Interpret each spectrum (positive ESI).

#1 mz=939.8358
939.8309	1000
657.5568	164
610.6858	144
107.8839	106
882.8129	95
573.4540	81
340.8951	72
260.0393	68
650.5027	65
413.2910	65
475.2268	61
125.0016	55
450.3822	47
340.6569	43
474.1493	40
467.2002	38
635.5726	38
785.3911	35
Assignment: Ion formula C59H112NaO6+; adduct and structure open. Another ion of the same compound would help confirm this. Observed at 711 s.

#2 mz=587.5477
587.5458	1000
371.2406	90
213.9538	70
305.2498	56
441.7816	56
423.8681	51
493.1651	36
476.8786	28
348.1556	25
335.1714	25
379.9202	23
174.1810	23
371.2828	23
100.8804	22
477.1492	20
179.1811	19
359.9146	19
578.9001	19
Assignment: Ion formula C36H72N2NaO2+; adduct and structure open. Another ion of the same compound would help confirm this. Observed at 714 s.

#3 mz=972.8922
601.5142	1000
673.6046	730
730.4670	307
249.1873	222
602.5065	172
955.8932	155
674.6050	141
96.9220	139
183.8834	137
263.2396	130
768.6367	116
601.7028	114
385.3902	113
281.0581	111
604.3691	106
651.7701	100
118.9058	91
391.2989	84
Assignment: Tentative composition C62H118NO6+. Observed at 706 s.

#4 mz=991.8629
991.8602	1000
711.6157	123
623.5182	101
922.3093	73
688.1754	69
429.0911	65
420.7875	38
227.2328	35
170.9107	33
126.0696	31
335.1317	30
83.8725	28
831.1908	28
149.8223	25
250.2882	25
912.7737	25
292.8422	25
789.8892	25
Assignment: Ion formula C63H116NaO6+; adduct and structure open. Another ion of the same compound would help confirm this. Observed at 712 s.

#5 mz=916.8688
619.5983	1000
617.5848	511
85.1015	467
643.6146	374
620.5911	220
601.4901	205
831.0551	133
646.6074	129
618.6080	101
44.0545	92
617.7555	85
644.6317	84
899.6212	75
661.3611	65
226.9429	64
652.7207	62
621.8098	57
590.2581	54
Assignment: Tentative composition C59H114NO5+. Observed at 704 s.

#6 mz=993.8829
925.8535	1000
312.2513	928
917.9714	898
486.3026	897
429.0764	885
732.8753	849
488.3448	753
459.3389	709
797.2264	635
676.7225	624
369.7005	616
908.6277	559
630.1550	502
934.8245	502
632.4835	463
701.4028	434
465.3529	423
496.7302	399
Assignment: Ion formula C63H118NaO6+; adduct and structure open. Another ion of the same compound would help confirm this. Observed at 720 s.

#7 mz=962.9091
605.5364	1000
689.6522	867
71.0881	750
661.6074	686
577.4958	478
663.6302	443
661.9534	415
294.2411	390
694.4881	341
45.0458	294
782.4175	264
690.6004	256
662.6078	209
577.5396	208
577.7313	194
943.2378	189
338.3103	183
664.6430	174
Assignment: Ion formula C61H120NO6+; adduct and structure open. Observed at 718 s.

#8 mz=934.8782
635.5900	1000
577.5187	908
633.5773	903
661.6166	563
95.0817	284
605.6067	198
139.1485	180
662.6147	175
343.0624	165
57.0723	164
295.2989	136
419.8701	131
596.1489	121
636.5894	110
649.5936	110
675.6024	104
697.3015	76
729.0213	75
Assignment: Ion formula C59H116NO6+; adduct and structure open. Observed at 710 s.

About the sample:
Organism or sample type: Mus musculus
Preparation in this study: Plasma lipidomics by CSH column LC-QTOF (Agilent 6530B), positive mode, MS/MS of pooled samples.
Strain: NOD
Material: plasma
Method: CSH lipidomics, positive mode, MS/MS, Agilent 6530B QTOF
Health: diabetic
Project: Metabolomics Workbench ST000075 - GNPS - Combined Metabolomics and Lipidomics of Type 1 Diabetes (QTOF)
